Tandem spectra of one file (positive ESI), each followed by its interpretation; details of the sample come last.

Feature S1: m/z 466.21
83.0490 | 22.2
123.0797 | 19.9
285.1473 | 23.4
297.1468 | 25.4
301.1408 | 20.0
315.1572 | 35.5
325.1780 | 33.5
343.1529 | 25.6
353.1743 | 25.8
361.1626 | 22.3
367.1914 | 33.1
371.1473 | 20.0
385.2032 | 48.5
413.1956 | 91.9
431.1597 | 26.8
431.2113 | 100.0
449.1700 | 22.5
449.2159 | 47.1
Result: By mass alone: 123.0797 C8H11O+, 83.0490 C5H7O+. Retention 433 s.

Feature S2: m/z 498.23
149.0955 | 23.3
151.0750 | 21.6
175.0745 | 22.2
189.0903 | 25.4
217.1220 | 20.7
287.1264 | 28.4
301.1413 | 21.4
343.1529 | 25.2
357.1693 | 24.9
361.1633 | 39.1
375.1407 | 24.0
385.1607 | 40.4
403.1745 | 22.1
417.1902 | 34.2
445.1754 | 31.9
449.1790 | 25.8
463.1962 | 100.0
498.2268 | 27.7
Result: By mass alone: 151.0750 C9H11O2+, 149.0955 C10H13O+. Retention 435 s.

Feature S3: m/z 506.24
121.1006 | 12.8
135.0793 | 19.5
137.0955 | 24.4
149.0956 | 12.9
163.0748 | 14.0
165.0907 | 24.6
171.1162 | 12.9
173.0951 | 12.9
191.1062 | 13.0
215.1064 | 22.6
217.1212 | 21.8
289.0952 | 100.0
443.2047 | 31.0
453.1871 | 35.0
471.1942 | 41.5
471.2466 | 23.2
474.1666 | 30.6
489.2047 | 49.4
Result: By mass alone: 171.1162 C13H15+, 165.0907 C10H13O2+, 149.0956 C10H13O+, 137.0955 C9H13O+, 121.1006 C9H13+. Retention 438 s.

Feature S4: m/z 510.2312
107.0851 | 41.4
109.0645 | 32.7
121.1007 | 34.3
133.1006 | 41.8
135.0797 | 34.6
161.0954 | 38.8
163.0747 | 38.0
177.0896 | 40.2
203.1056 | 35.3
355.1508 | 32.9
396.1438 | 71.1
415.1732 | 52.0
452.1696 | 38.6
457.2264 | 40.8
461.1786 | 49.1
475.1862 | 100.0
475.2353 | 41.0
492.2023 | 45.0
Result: By mass alone: 135.0797 C9H11O+, 133.1006 C10H13+, 121.1007 C9H13+, 109.0645 C7H9O+, 107.0851 C8H11+. Retention 443 s.

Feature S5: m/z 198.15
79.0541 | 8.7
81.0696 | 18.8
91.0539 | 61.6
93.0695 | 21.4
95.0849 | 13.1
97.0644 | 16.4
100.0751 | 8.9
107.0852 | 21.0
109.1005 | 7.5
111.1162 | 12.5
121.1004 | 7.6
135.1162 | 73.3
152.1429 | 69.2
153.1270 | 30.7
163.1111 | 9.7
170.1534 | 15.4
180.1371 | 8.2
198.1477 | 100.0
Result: By mass alone: 170.1534 C10H20NO+, 153.1270 C10H17O+, 152.1429 C10H18N+, 135.1162 C10H15+, 121.1004 C9H13+, 111.1162 C8H15+, 109.1005 C8H13+, 107.0852 C8H11+, 100.0751 C5H10NO+, 97.0644 C6H9O+, 95.0849 C7H11+, 93.0695 C7H9+, 81.0696 C6H9+, 79.0541 C6H7+. Retention 445 s.

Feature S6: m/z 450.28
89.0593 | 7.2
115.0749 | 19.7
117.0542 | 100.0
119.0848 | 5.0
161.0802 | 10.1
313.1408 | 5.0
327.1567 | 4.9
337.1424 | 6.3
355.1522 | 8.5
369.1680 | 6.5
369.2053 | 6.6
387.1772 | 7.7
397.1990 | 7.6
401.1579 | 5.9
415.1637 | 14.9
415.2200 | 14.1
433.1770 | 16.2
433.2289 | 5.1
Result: By mass alone: 161.0802 C7H13O4+, 117.0542 C5H9O3+, 115.0749 C6H11O2+, 89.0593 C4H9O2+. Retention 448 s.

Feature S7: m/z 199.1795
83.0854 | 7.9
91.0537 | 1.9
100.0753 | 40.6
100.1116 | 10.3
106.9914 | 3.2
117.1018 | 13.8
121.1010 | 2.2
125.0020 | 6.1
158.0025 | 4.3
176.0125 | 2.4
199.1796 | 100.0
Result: By mass alone: 117.1018 C5H13N2O+, 100.1116 C6H14N+, 100.0753 C5H10NO+, 83.0854 C6H11+. Retention 454 s.

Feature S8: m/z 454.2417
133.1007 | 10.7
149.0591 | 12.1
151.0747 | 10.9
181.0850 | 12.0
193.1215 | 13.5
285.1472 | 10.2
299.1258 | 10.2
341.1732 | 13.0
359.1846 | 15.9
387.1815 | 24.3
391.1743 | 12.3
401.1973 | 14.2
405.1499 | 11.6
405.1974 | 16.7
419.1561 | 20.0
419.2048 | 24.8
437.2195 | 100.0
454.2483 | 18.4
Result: By mass alone: 133.1007 C10H13+. Retention 454 s.

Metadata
Source given for the study: environmental samples
MS platform: Q Exactive
Sample metadata: method: C18 reverse phase, positive mode, Q Exactive; extract: solid phase extraction (PPL), methanol; setting: Amazon rain-forest soil; material: soil dissolved organic matter
Data set: Soil DOM
